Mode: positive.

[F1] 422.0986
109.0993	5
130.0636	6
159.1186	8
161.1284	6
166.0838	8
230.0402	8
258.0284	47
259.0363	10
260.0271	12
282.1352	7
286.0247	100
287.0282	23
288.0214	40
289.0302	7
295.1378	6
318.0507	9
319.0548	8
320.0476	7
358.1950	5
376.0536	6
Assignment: Likely O-Des[2-aminoethyl]-O-carboxymethyl dehydroamlodipine, CCOC(=O)c1c(COCC(=O)O)nc(C)c(C(=O)OC)c1-c1ccccc1Cl (C20H20ClNO7, [M+H]+). Class: Benzene and substituted derivatives. Estimated probability 0.87. Retention 5.1 min.
Fragment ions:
- m/z 376.0536 C18H15ClNO6+ (C2H6O lost)
- m/z 320.0476 C12H15ClNO7+
- m/z 319.0548 C13H16ClO7+
- m/z 318.0507 C16H13ClNO4+
- m/z 288.0214 C11H11ClNO6+
- m/z 286.0247 C15H9ClNO3+
- m/z 260.0271 C10H11ClNO5+
- m/z 258.0284 C14H9ClNO2+
- m/z 166.0838 C9H12NO2+
- m/z 130.0636 C9H8N+
- m/z 109.0993 C8H13+
Candidates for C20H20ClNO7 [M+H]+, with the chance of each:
- O-Des[2-aminoethyl]-O-carboxymethyl dehydroamlodipine, CCOC(=O)c1c(COCC(=O)O)nc(C)c(C(=O)OC)c1-c1ccccc1Cl (0.87)
- not listed (0.13)

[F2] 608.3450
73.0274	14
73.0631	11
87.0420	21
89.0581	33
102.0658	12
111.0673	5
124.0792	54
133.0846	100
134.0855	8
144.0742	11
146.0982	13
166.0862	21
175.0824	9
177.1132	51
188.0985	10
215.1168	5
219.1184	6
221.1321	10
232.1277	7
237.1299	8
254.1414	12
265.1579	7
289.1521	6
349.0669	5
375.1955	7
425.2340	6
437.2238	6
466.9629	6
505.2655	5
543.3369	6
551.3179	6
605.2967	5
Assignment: Fragments with one fitting formula: 89.0581 C4H9O2+, 87.0420 C4H7O2+, 73.0274 C3H5O2+. Possible markers: 89.0581 (polyethylene glycol unit). Formula: undetermined. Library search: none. Retention 5.1 min.

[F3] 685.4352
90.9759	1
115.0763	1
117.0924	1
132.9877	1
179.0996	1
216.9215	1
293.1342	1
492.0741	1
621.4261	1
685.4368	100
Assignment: Best ion formula, uncertain: C42H63NaO4P+. Another ion of the same compound would help confirm this. Retention 11.4 min.

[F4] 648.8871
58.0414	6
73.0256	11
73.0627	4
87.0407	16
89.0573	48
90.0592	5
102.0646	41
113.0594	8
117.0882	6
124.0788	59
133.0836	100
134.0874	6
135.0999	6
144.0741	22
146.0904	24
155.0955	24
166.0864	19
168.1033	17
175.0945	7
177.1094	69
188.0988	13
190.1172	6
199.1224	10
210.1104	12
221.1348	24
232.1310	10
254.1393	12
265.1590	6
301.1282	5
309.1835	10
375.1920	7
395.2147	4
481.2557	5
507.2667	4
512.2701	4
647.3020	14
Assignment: Fragments with one fitting formula: 135.0999 C6H15O3+, 89.0573 C4H9O2+. Possible markers: 89.0573 (polyethylene glycol unit). Formula: undetermined. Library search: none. Retention 5.0 min.

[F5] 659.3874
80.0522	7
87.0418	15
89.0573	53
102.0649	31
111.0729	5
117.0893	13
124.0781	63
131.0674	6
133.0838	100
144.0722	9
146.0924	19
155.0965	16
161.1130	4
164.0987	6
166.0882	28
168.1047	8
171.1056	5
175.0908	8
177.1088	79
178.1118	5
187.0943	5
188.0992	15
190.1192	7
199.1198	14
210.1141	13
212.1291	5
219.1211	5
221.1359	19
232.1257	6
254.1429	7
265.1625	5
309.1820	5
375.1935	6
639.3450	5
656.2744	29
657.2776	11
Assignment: Fragments with one fitting formula: 89.0573 C4H9O2+, 87.0418 C4H7O2+. Possible markers: 89.0573 (polyethylene glycol unit). Formula: undetermined. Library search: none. Retention 5.1 min.

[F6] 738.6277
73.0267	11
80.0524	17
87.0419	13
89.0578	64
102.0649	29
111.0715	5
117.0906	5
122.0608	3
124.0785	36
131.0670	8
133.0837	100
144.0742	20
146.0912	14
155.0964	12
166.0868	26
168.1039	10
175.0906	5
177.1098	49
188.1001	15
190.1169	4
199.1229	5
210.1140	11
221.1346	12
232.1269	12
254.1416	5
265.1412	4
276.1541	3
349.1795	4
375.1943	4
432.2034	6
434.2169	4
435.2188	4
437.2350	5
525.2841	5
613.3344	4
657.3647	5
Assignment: Fragments with one fitting formula: 89.0578 C4H9O2+, 87.0419 C4H7O2+, 73.0267 C3H5O2+. Possible markers: 89.0578 (polyethylene glycol unit). Formula: undetermined. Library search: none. Retention 5.0 min.

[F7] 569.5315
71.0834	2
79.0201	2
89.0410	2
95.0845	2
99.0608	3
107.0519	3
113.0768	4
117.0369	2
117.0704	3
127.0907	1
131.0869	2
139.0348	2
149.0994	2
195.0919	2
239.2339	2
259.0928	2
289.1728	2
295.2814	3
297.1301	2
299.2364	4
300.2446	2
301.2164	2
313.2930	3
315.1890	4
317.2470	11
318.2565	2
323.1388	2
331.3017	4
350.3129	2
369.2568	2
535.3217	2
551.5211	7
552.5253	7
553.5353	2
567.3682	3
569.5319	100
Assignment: Mass differences fit H2O to 551.5211. Fragments with one fitting formula: 71.0834 C5H11+. Formula: undetermined. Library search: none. Retention 8.4 min.

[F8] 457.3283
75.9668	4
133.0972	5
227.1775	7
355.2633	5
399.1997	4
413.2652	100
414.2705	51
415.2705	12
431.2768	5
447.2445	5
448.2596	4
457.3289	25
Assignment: Candidate ion formulas, none certain: C29H45O4+ 0.28. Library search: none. Retention 5.7 min.

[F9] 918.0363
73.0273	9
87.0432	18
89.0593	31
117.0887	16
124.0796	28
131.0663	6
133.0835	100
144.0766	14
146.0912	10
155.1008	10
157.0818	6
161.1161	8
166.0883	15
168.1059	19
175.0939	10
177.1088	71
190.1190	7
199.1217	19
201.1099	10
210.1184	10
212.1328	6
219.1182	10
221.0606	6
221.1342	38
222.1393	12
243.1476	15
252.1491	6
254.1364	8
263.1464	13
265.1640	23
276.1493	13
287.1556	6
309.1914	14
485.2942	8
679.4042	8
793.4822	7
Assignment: Fragments with one fitting formula: 89.0593 C4H9O2+, 87.0432 C4H7O2+, 73.0273 C3H5O2+. Possible markers: 89.0593 (polyethylene glycol unit). Formula: undetermined. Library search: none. Retention 5.0 min.

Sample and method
Sample origin: Homo sapiens
Mass spectrometer: maXis
Preparation in this study: Fecal extracts analysed by C18 reversed-phase UHPLC coupled to a high-resolution Q-Exactive mass spectrometer.
Run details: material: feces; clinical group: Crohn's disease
Study: IBD Severity Part 2 Human Samples
Repository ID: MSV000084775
